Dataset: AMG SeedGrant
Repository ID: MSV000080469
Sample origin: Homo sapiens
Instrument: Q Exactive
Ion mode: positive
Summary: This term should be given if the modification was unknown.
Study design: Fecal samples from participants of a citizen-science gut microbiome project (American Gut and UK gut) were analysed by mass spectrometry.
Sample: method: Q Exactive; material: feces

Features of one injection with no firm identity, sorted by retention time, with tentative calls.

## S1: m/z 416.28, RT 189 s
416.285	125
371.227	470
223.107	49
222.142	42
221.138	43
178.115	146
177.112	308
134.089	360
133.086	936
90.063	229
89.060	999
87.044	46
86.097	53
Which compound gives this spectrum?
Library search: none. No confident formula. Fragments with one fitting formula: 89.060 C4H9O2+, 86.097 C5H12N+. Often a marker: 89.060 (polyethylene glycol unit); isomers are possible.

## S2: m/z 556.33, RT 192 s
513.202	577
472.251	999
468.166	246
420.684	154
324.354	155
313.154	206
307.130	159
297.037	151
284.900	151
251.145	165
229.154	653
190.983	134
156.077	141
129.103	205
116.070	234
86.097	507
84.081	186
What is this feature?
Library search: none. No confident formula. Fragments with one fitting formula: 156.077 C6H10N3O2+, 129.103 C6H13N2O+, 116.070 C5H10NO2+, 86.097 C5H12N+, 84.081 C5H10N+. Often a marker: 86.097 (leucine or isoleucine immonium), 84.081 (lysine or pipecolate immonium); isomers are possible.

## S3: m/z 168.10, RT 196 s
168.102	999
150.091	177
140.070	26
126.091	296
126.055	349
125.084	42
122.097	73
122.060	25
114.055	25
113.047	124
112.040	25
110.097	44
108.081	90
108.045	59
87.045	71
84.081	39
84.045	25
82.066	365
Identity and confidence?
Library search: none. No confident formula. Fragments with one fitting formula: 126.091 C7H12NO+, 108.045 C6H6NO+, 87.045 C4H7O2+, 84.081 C5H10N+.

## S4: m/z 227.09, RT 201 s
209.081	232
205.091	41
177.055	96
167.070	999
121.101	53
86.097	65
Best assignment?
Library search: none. No confident formula. Fragments with one fitting formula: 121.101 C9H13+.

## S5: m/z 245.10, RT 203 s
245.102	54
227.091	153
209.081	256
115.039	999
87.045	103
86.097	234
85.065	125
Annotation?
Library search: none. No confident formula. Fragments with one fitting formula: 87.045 C4H7O2+, 86.097 C5H12N+, 85.065 C5H9O+. Often a marker: 86.097 (leucine or isoleucine immonium); isomers are possible.

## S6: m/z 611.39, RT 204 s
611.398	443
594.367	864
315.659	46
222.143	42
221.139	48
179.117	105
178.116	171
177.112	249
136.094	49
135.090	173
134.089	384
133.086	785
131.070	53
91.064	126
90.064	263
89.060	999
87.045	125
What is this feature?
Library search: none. No confident formula. Fragments with one fitting formula: 89.060 C4H9O2+, 87.045 C4H7O2+. Often a marker: 89.060 (polyethylene glycol unit); isomers are possible.

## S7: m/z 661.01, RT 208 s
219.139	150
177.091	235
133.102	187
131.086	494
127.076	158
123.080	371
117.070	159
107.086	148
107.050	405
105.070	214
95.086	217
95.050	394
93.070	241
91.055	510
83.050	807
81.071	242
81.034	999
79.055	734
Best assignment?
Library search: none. No confident formula. Fragments with one fitting formula: 133.102 C10H13+, 131.086 C10H11+, 127.076 C7H11O2+, 117.070 C9H9+, 107.086 C8H11+, 107.050 C7H7O+, 105.070 C8H9+, 95.086 C7H11+, 95.050 C6H7O+, 93.070 C7H9+, 91.055 C7H7+, 83.050 C5H7O+, 81.071 C6H9+, 81.034 C5H5O+, 79.055 C6H7+. Often a marker: 91.055 (benzyl or tropylium); isomers are possible.

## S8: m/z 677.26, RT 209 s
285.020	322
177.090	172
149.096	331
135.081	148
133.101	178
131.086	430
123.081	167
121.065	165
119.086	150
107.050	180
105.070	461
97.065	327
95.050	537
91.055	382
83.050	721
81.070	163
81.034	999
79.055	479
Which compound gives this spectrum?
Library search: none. No confident formula. Fragments with one fitting formula: 149.096 C10H13O+, 133.101 C10H13+, 131.086 C10H11+, 123.081 C8H11O+, 119.086 C9H11+, 107.050 C7H7O+, 105.070 C8H9+, 97.065 C6H9O+, 95.050 C6H7O+, 91.055 C7H7+, 83.050 C5H7O+, 81.070 C6H9+, 81.034 C5H5O+, 79.055 C6H7+. Often a marker: 91.055 (benzyl or tropylium); isomers are possible.

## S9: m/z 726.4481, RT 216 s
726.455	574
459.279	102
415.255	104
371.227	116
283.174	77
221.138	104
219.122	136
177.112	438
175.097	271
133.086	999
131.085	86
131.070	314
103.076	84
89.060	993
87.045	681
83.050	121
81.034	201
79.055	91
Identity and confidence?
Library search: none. No confident formula. Fragments with one fitting formula: 131.085 C10H11+, 103.076 C5H11O2+, 89.060 C4H9O2+, 87.045 C4H7O2+, 83.050 C5H7O+, 81.034 C5H5O+, 79.055 C6H7+. Often a marker: 89.060 (polyethylene glycol unit); isomers are possible.

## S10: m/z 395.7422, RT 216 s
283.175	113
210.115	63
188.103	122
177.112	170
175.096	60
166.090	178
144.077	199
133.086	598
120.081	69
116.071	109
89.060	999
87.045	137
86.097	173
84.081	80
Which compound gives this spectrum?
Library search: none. No confident formula. Fragments with one fitting formula: 120.081 C8H10N+, 116.071 C5H10NO2+, 89.060 C4H9O2+, 87.045 C4H7O2+, 86.097 C5H12N+, 84.081 C5H10N+. Often a marker: 89.060 (polyethylene glycol unit), 86.097 (leucine or isoleucine immonium); isomers are possible.

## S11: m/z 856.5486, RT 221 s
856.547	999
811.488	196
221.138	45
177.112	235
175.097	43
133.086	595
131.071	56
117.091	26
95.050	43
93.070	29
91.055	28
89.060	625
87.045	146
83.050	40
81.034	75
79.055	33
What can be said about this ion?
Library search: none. No confident formula. Fragments with one fitting formula: 131.071 C6H11O3+, 95.050 C6H7O+, 89.060 C4H9O2+, 87.045 C4H7O2+, 83.050 C5H7O+, 81.034 C5H5O+, 79.055 C6H7+. Often a marker: 89.060 (polyethylene glycol unit); isomers are possible.

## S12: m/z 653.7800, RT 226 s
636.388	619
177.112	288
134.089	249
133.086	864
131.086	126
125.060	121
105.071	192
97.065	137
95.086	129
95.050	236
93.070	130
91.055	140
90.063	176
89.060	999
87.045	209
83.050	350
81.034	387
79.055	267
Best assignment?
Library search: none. No confident formula. Fragments with one fitting formula: 131.086 C10H11+, 105.071 C8H9+, 97.065 C6H9O+, 95.086 C7H11+, 95.050 C6H7O+, 93.070 C7H9+, 91.055 C7H7+, 89.060 C4H9O2+, 87.045 C4H7O2+, 83.050 C5H7O+, 81.034 C5H5O+, 79.055 C6H7+. Often a marker: 89.060 (polyethylene glycol unit); isomers are possible.

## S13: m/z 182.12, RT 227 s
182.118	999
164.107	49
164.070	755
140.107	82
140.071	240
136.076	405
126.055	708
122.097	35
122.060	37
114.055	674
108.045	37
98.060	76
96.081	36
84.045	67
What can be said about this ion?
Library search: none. No confident formula. Fragments with one fitting formula: 84.045 C4H6NO+.

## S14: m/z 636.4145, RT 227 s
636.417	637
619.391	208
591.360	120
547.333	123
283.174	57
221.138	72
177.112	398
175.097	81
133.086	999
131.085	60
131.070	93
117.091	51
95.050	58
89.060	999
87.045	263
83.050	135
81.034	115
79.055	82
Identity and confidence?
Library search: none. No confident formula. Fragments with one fitting formula: 131.085 C10H11+, 131.070 C6H11O3+, 117.091 C6H13O2+, 95.050 C6H7O+, 89.060 C4H9O2+, 87.045 C4H7O2+, 83.050 C5H7O+, 81.034 C5H5O+, 79.055 C6H7+. Often a marker: 89.060 (polyethylene glycol unit); isomers are possible.

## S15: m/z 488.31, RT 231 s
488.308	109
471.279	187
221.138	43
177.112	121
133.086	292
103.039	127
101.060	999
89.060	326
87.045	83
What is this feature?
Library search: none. No confident formula. Fragments with one fitting formula: 103.039 C4H7O3+, 101.060 C5H9O2+, 89.060 C4H9O2+, 87.045 C4H7O2+. Often a marker: 89.060 (polyethylene glycol unit); isomers are possible.

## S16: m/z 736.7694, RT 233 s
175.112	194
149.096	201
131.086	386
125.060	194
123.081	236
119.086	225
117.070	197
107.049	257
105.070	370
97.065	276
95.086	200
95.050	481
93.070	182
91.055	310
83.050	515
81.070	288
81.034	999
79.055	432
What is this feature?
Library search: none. No confident formula. Fragments with one fitting formula: 149.096 C10H13O+, 131.086 C10H11+, 125.060 C7H9O2+, 123.081 C8H11O+, 119.086 C9H11+, 117.070 C9H9+, 107.049 C7H7O+, 105.070 C8H9+, 97.065 C6H9O+, 95.086 C7H11+, 95.050 C6H7O+, 93.070 C7H9+, 91.055 C7H7+, 83.050 C5H7O+, 81.070 C6H9+, 81.034 C5H5O+, 79.055 C6H7+. Often a marker: 91.055 (benzyl or tropylium); isomers are possible.

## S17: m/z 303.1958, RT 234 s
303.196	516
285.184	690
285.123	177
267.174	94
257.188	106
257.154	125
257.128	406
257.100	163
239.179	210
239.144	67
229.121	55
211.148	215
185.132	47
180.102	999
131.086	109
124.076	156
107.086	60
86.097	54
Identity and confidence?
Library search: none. No confident formula. Fragments with one fitting formula: 131.086 C10H11+, 107.086 C8H11+, 86.097 C5H12N+.

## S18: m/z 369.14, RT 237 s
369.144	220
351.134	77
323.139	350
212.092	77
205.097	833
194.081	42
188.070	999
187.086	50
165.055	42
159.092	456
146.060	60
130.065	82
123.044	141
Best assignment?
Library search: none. No confident formula. Fragments with one fitting formula: 159.092 C10H11N2+, 130.065 C9H8N+. Often a marker: 159.092 (tryptophan immonium); isomers are possible.

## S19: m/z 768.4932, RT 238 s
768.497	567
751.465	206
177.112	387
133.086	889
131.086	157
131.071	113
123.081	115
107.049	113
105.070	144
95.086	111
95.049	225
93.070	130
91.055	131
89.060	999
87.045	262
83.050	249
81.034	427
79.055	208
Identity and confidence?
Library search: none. No confident formula. Fragments with one fitting formula: 131.086 C10H11+, 131.071 C6H11O3+, 123.081 C8H11O+, 107.049 C7H7O+, 105.070 C8H9+, 95.086 C7H11+, 95.049 C6H7O+, 93.070 C7H9+, 91.055 C7H7+, 89.060 C4H9O2+, 87.045 C4H7O2+, 83.050 C5H7O+, 81.034 C5H5O+, 79.055 C6H7+. Often a marker: 89.060 (polyethylene glycol unit); isomers are possible.

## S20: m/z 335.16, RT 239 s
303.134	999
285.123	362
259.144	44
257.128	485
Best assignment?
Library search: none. No confident formula.

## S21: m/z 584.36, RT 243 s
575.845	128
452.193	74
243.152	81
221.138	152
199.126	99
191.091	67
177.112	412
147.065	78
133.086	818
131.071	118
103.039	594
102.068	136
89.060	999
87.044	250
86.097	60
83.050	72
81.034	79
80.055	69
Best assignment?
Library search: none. No confident formula. Fragments with one fitting formula: 131.071 C6H11O3+, 103.039 C4H7O3+, 89.060 C4H9O2+, 87.044 C4H7O2+, 86.097 C5H12N+, 83.050 C5H7O+, 81.034 C5H5O+. Often a marker: 89.060 (polyethylene glycol unit); isomers are possible.

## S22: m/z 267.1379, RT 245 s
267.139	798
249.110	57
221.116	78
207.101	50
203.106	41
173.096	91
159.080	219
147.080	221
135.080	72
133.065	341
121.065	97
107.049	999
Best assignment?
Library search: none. No confident formula. Fragments with one fitting formula: 107.049 C7H7O+.

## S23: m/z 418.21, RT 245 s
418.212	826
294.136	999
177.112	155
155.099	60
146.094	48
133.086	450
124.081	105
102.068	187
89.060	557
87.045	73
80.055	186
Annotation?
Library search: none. No confident formula. Fragments with one fitting formula: 89.060 C4H9O2+, 87.045 C4H7O2+. Often a marker: 89.060 (polyethylene glycol unit); isomers are possible.

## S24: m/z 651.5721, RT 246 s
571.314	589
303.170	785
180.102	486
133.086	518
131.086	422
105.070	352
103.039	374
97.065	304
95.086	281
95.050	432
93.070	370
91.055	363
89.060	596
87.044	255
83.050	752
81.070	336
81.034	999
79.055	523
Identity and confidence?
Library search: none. No confident formula. Fragments with one fitting formula: 131.086 C10H11+, 105.070 C8H9+, 103.039 C4H7O3+, 97.065 C6H9O+, 95.086 C7H11+, 95.050 C6H7O+, 93.070 C7H9+, 91.055 C7H7+, 89.060 C4H9O2+, 87.044 C4H7O2+, 83.050 C5H7O+, 81.070 C6H9+, 81.034 C5H5O+, 79.055 C6H7+. Often a marker: 91.055 (benzyl or tropylium), 89.060 (polyethylene glycol unit); isomers are possible.

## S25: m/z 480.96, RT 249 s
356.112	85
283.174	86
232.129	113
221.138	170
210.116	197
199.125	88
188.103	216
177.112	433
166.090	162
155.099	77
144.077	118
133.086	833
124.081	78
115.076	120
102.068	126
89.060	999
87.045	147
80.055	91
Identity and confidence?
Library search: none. No confident formula. Fragments with one fitting formula: 115.076 C6H11O2+, 89.060 C4H9O2+, 87.045 C4H7O2+. Often a marker: 89.060 (polyethylene glycol unit); isomers are possible.
